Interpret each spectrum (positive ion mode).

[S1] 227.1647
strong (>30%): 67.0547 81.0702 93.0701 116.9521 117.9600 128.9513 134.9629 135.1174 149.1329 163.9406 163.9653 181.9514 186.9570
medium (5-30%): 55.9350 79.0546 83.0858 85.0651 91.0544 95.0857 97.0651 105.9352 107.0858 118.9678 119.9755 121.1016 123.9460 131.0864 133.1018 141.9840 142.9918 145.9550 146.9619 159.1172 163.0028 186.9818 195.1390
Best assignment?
Best ion formula, uncertain: C13H23O3+. Some main peaks are unassigned, so the spectrum may be mixed. RT 267 s.

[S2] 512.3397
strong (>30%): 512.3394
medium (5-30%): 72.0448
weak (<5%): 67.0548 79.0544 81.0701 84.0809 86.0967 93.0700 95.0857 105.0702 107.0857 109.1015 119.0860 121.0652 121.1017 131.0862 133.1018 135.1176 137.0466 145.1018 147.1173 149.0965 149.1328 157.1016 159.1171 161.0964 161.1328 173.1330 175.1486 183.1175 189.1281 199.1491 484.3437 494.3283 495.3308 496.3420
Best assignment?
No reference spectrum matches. Formula candidates: C31H46NO5+ (score 0.58, explains 96%). Under C31H46NO5+: peaks explained: 494.3283 C31H44NO4+, 484.3437 C30H46NO4+, 199.1491 C15H19+, 189.1281 C13H17O+, 183.1175 C14H15+, 175.1486 C13H19+, 173.1330 C13H17+, 161.1328 C12H17+, 161.0964 C11H13O+, 159.1171 C12H15+, 157.1016 C12H13+, 149.1328 C11H17+, 149.0965 C10H13O+, 147.1173 C11H15+, 145.1018 C11H13+, 135.1176 C10H15+, 133.1018 C10H13+, 131.0862 C10H11+, 121.1017 C9H13+, 121.0652 C8H9O+, 119.0860 C9H11+, 109.1015 C8H13+, 107.0857 C8H11+, 105.0702 C8H9+, 95.0857 C7H11+, 93.0700 C7H9+, 86.0967 C5H12N+, 84.0809 C5H10N+, 81.0701 C6H9+, 79.0544 C6H7+, 72.0448 C3H6NO+, 67.0548 C5H7+. RT 267 s.

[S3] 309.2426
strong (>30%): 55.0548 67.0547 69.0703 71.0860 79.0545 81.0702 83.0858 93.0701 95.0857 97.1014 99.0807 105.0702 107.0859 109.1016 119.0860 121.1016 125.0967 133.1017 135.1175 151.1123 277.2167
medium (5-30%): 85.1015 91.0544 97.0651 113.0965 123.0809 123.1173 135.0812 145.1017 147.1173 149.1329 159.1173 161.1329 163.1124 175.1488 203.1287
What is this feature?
Tentatively the lipid FA 18:3;O methyl ester (C19H32O3, [M+H]+). Confidence 0.62. RT 268 s.
Peak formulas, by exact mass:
  55.0548: C4H7+
  67.0547: C5H7+
  69.0703: C5H9+
  71.0860: C5H11+
  79.0545: C6H7+
  81.0702: C6H9+
  83.0858: C6H11+
  85.1015: C6H13+
  91.0544: C7H7+
  93.0701: C7H9+
  95.0857: C7H11+
  97.0651: C6H9O+
  97.1014: C7H13+
  99.0807: C6H11O+
  105.0702: C8H9+
  107.0859: C8H11+
  109.1016: C8H13+
  113.0965: C7H13O+
  119.0860: C9H11+
  121.1016: C9H13+
  123.0809: C8H11O+
  123.1173: C9H15+
  125.0967: C8H13O+
  133.1017: C10H13+
  135.0812: C9H11O+
  135.1175: C10H15+
  145.1017: C11H13+
  147.1173: C11H15+
  149.1329: C11H17+
  151.1123: C10H15O+
  159.1173: C12H15+
  161.1329: C12H17+
  163.1124: C11H15O+
  175.1488: C13H19+
  277.2167: C18H29O2+ (CH4O lost)

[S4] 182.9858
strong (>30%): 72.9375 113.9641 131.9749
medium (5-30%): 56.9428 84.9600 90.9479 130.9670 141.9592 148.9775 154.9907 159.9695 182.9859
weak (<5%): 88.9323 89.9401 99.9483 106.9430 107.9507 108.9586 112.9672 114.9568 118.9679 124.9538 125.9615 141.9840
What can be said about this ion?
Likely inorganic or metal-containing ion. Confidence 0.80. RT 268 s.

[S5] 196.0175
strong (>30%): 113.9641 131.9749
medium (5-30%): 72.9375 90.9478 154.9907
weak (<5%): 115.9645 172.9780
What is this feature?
Likely inorganic or metal-containing ion. Confidence 0.80. RT 269 s.

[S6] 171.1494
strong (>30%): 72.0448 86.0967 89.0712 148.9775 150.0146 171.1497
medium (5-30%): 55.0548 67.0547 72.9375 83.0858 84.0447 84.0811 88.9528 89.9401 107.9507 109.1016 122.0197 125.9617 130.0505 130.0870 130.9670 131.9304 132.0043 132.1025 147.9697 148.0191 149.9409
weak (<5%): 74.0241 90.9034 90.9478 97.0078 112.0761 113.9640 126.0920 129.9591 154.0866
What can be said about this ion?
Ion formula C9H19N2O+; adduct and structure open. A better scan would help confirm this. RT 269 s.

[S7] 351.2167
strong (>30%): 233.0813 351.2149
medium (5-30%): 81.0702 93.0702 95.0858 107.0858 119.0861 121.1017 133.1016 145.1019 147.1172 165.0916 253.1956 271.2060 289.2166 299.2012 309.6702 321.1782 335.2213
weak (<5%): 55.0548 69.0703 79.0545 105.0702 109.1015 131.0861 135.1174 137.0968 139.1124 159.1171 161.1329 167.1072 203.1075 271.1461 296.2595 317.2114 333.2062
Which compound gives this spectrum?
Best ion formula, uncertain: C18H32NaO5+. RT 269 s.

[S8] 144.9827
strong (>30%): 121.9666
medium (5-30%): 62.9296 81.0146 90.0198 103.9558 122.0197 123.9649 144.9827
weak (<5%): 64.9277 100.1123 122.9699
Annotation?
Likely inorganic or metal-containing ion. Confidence 0.80. RT 270 s.

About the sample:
Source: Mus musculus
MS platform: Q-Exactive
Genotype: Apoe knockout
Material: feces
Dataset: ApoEKO IHC mousegut
